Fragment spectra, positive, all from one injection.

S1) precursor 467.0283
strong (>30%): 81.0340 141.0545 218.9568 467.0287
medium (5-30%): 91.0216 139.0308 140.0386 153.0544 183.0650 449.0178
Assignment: Small ions: 141.0545 C7H9O3+, 81.0340 C5H5O+. Formula: undetermined. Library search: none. It comes off at 5.3 min.

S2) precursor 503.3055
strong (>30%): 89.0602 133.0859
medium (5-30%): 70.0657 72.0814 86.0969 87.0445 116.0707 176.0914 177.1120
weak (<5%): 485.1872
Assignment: [M+H]+ of C22H46O12, probably undecaethylene glycol, OCCOCCOCCOCCOCCOCCOCCOCCOCCOCCOCCO. This scan alone may not settle the call. It comes off at 3.5 min.
Peaks: 177.1120 = C8H17O4+ from *CCOCCOCCOCCO; 133.0859 = C6H13O3+ from *CCOCCOCCO; 89.0602 = C4H9O2+ from *CCOCCO; 87.0445 = C4H7O2+
Candidates for C22H46O12 [M+H]+, with the chance of each: undecaethylene glycol, OCCOCCOCCOCCOCCOCCOCCOCCOCCOCCOCCO 0.90; something else 0.10

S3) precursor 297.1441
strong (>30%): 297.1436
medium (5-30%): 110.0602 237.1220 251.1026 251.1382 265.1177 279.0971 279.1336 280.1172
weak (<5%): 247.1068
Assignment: Likely formula C14H20N2O5 ([M+H]+, ion C14H21N2O5+). This scan alone may not settle the call. It comes off at 2.1 min.
Peaks: 297.1436 = C14H21N2O5+ precursor; 279.1336 = C14H19N2O4+ (H2O lost); 251.1026 = C12H15N2O4+ (C2H6O lost); 110.0602 = C6H8NO+ (C8H13NO4 lost)

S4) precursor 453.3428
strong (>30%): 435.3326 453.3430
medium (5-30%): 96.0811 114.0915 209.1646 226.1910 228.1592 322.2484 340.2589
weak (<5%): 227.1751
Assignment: The ion is C24H45N4O4+. It comes off at 3.5 min.

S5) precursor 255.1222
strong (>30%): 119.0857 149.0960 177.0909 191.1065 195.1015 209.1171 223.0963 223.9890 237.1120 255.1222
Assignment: Likely formula C13H18O5 ([M+H]+, ion C13H19O5+). It comes off at 4.2 min.
Peaks: 255.1222 = C13H19O5+ precursor; 237.1120 = C13H17O4+ (H2O lost); 223.0963 = C12H15O4+ (CH4O lost); 209.1171 = C12H17O3+ (CH2O2 lost); 195.1015 = C11H15O3+ (C2H4O2 lost); 191.1065 = C12H15O2+ (CH2O2 + H2O lost); 177.0909 = C11H13O2+ (C2H6O3 lost); 149.0960 = C10H13O+ (C3H6O4 lost); 119.0857 = C9H11+ (C4H8O5 lost)

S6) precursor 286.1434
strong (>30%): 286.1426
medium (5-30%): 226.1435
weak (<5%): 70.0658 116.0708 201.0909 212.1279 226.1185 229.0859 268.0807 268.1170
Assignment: Small ions: 116.0708 C5H10NO2+, 70.0658 C4H8N+. Formula: undetermined. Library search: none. It comes off at 1.3 min.

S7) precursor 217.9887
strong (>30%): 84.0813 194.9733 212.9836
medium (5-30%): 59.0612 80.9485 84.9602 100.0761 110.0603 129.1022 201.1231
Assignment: Formula: undetermined. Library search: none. It comes off at 0.5 min.

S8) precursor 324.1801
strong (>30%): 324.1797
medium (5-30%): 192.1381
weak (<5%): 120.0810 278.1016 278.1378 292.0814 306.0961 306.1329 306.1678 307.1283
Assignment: Ion formula probably C17H26NO5+. This ion alone may not settle the call. It comes off at 1.9 min.

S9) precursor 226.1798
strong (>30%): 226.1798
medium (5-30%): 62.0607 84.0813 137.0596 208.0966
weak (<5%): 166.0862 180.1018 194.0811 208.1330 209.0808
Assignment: Ion formula probably C13H24NO2+. It comes off at 2.6 min.

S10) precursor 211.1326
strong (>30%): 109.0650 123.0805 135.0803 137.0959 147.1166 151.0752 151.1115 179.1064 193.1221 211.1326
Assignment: Likely formula C12H18O3 ([M+H]+, ion C12H19O3+). It comes off at 5.6 min.
Peaks: 211.1326 = C12H19O3+ precursor; 193.1221 = C12H17O2+ (H2O lost); 179.1064 = C11H15O2+ (CH4O lost); 151.1115 = C10H15O+ (C2H4O2 lost); 151.0752 = C9H11O2+ (C3H8O lost); 147.1166 = C11H15+ (CH2O2 + H2O lost); 137.0959 = C9H13O+ (C3H6O2 lost); 135.0803 = C9H11O+ (C3H8O2 lost); 123.0805 = C8H11O+ (C4H8O2 lost); 109.0650 = C7H9O+ (C5H10O2 lost)

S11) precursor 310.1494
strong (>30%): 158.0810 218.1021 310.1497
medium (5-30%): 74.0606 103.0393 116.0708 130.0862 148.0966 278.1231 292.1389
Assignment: Likely formula C12H23NO8 ([M+H]+, ion C12H24NO8+). It comes off at 0.6 min.
Peaks: 310.1497 = C12H24NO8+ precursor; 292.1389 = C12H22NO7+ (H2O lost); 278.1231 = C11H20NO7+ (CH4O lost); 218.1021 = C9H16NO5+ (C3H8O3 lost); 158.0810 = C7H12NO3+ (C5H12O5 lost); 148.0966 = C6H14NO3+ (C6H10O5 lost); 130.0862 = C6H12NO2+ (C6H12O6 lost); 116.0708 = C5H10NO2+ (C7H14O6 lost); 103.0393 = C4H7O3+; 74.0606 = C3H8NO+
Candidates for C12H23NO8 [M+H]+, with the chance of each: COC1OC(CC2(CO)NCC(O)C2O)C(O)C(O)C1O 0.07; COC1OC(CN2CC(O)C(O)C2CO)C(O)C(O)C1O 0.05; something else 0.88

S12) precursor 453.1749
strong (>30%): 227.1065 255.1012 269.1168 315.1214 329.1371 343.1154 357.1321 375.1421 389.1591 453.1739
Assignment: Ion formula probably C22H29O10+. It comes off at 4.9 min.

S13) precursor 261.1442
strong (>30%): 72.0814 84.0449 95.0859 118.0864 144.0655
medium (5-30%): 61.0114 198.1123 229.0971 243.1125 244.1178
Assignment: Neutral losses: NH3 to 244.1178. Small ions: 144.0655 C6H10NO3+, 118.0864 C5H12NO2+, 95.0859 C7H11+, 84.0449 C4H6NO+. Commonly read as 84.0449 (glutamate or glutamine fragment), though other structures fit. Formula: undetermined. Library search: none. It comes off at 1.8 min.

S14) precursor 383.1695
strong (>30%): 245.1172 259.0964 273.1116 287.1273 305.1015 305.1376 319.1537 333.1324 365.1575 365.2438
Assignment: Likely formula C19H26O8 ([M+H]+, ion C19H27O8+). It comes off at 5.3 min.

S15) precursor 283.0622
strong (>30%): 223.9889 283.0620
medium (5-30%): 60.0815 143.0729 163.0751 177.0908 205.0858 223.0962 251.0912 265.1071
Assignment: Ion formula probably C13H18BrN2+. The selected precursor is its M+2 isotope peak. It comes off at 4.4 min.

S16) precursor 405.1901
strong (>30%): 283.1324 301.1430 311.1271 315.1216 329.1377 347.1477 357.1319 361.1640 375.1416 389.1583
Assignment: The ion is C22H29O7+. It comes off at 5.7 min.

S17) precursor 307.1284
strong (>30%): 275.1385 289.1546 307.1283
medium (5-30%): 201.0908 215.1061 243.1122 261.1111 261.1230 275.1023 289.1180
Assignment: The ion is C15H19N2O5+. It comes off at 3.3 min.

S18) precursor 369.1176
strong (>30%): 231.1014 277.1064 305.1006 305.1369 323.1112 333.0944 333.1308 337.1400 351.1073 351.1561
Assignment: Ion formula probably C17H21O9+. It comes off at 3.3 min.
Peaks: 351.1073 = C17H19O8+ (H2O lost); 231.1014 = C14H15O3+ (C3H6O6 lost)

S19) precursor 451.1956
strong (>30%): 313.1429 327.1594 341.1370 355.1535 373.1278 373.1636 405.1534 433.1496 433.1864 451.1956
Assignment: The ion is C23H31O9+. It comes off at 5.5 min.

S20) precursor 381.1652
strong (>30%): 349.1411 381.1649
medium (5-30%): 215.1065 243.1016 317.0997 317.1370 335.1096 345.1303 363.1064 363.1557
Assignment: Ion formula probably C18H25N2O7+. This ion alone may not settle the call. It comes off at 3.4 min.
Peaks: 381.1649 = C18H25N2O7+ precursor; 363.1557 = C18H23N2O6+ (H2O lost); 349.1411 = C17H21N2O6+ (CH4O lost); 243.1016 = C15H15O3+ (C3H10N2O4 lost); 215.1065 = C14H15O2+ (C4H10N2O5 lost)

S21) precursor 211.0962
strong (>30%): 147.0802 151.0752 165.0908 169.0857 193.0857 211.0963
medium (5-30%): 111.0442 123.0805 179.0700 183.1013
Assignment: Likely formula C11H14O4 ([M+H]+, ion C11H15O4+). It comes off at 4.4 min.
Peaks: 211.0963 = C11H15O4+ precursor; 193.0857 = C11H13O3+ (H2O lost); 183.1013 = C10H15O3+ (CO lost); 179.0700 = C10H11O3+ (CH4O lost); 169.0857 = C9H13O3+ (C2H2O lost); 165.0908 = C10H13O2+ (CH2O2 lost); 151.0752 = C9H11O2+ (C2H4O2 lost); 147.0802 = C10H11O+ (CH2O2 + H2O lost); 123.0805 = C8H11O+ (C3H4O3 lost); 111.0442 = C6H7O2+ (C5H8O2 lost)

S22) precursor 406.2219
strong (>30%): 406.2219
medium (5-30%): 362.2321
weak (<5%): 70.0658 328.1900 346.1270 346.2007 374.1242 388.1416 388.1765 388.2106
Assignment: Ion formula probably C22H32NO6+. It comes off at 3.6 min.

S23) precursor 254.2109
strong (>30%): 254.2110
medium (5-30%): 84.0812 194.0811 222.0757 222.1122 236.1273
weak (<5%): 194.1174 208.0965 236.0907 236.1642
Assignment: Small ions: 84.0812 C5H10N+. Commonly read as 84.0812 (lysine or pipecolate immonium), though other structures fit. Formula: undetermined. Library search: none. It comes off at 4.0 min.

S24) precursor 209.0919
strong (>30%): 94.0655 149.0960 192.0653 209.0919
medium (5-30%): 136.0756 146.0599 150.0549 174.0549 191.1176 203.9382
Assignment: [M+H]+ of C10H12N2O3; a weak lead is Kynurenine, Nc1ccccc1C(=O)CC(N)C(=O)O or something close to it. It comes off at 1.5 min.
Peaks: 209.0919 = C10H13N2O3+ precursor; 192.0653 = C10H10NO3+ (NH3 lost); 174.0549 = C10H8NO2+ (H2O + NH3 lost); 150.0549 = C8H8NO2+ (C2H5NO lost); 146.0599 = C9H8NO+ (CH5NO2 lost); 136.0756 = C8H10NO+ (C2H3NO2 lost); 94.0655 = C6H8N+ (C4H5NO3 lost)
Candidates for C10H12N2O3 [M+H]+, with the chance of each: Kynurenine, Nc1ccccc1C(=O)CC(N)C(=O)O 0.30; something else 0.70

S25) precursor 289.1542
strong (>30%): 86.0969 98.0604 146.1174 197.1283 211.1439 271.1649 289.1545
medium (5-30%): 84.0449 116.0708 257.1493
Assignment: Ion formula probably C16H21N2O3+. This spectrum alone may not be enough to confirm it. It comes off at 3.5 min.
Peaks: 289.1545 = C16H21N2O3+ precursor; 197.1283 = C10H17N2O2+ (C6H4O lost); 146.1174 = C7H16NO2+ (C9H5NO lost); 116.0708 = C5H10NO2+ (C11H11NO lost); 98.0604 = C5H8NO+ (C11H13NO2 lost); 86.0969 = C5H12N+; 84.0449 = C4H6NO+

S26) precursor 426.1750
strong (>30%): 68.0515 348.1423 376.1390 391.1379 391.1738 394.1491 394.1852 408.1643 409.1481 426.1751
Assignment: Ion formula probably C20H28NO9+. It comes off at 4.9 min.

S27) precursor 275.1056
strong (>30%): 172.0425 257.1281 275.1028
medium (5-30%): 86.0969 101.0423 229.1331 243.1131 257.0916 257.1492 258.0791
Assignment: Ion formula probably C11H19N2O4S+. It comes off at 2.1 min.
Peaks: 258.0791 = C11H16NO4S+ (NH3 lost); 172.0425 = C7H10NO2S+ (C4H9NO2 lost); 101.0423 = C5H9S+ (C6H10N2O4 lost); 86.0969 = C5H12N+ (C6H7NO4S lost)

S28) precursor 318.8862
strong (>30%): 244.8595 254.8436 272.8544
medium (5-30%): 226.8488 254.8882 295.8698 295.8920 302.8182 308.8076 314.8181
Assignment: Likely inorganic or metal-containing ion. It comes off at 0.1 min.

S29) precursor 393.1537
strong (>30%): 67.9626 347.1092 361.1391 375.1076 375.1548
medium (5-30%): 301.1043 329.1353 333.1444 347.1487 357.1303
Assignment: Ion formula probably C20H25O8+. It comes off at 3.3 min.

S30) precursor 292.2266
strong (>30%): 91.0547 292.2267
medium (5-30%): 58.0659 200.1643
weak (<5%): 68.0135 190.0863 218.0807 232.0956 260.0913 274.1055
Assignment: Small ions: 91.0547 C7H7+. Commonly read as 91.0547 (benzyl or tropylium), though other structures fit. Ranked ion formulas (unconfirmed): C18H30NO2+ (22% of fragment height). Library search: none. It comes off at 5.0 min.

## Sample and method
Source given for the study: environmental samples
Acquired on: QExactive+
Study design: Interlaboratory ring trial of non-targeted LC-MS/MS of dissolved organic matter (DOM). Seawater DOM extract was mixed with different amounts of Synechococcus algal extract and spiked with standards, and this data set comes from one laboratory. The design supports comparing sample types with differing algal extract proportions.
Preparation in this study: Dried extracts redissolved in 50% aqueous methanol; C18 UHPLC, water/acetonitrile with 0.1% formic acid, 0.4 mL/min gradient; Q Exactive+ positive mode data-dependent MS/MS.
Material: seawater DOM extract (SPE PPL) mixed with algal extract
Treatment: DOM plus low algal extract (5 ug)
Dataset: DOM LCMS Interlab Ring Trial - Lab 9
